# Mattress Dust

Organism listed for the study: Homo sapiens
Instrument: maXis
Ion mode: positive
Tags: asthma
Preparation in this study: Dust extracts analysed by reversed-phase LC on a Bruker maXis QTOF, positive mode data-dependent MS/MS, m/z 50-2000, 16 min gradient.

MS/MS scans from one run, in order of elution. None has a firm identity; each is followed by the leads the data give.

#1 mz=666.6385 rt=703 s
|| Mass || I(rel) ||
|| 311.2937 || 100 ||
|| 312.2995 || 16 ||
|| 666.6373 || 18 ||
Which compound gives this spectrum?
[M]+ of C42H84NO4; a weak lead is dimethylbis[2-(octadecanoyloxy)ethyl]azanium, CCCCCCCCCCCCCCCCCC(=O)OCC[N+](C)(C)CCOC(=O)CCCCCCCCCCCCCCCCC or something close to it. Class: Fatty Acyls. Estimated probability 0.51.
Candidates for C42H84NO4 [M]+, with the chance of each: dimethylbis[2-(octadecanoyloxy)ethyl]azanium, CCCCCCCCCCCCCCCCCC(=O)OCC[N+](C)(C)CCOC(=O)CCCCCCCCCCCCCCCCC, p=0.32; none of these, p=0.68

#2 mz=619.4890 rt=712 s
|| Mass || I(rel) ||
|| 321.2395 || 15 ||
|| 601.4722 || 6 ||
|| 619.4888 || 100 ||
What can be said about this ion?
Best ion formula, uncertain: C36H68NaO6+. Estimated probability 0.78.

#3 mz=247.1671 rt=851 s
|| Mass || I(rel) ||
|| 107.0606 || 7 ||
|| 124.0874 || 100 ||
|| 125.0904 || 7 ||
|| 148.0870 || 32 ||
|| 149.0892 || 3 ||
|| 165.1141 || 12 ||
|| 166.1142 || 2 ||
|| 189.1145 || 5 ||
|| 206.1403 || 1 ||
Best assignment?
Best ion formula, uncertain: C12H19N6+. Estimated probability 0.74.
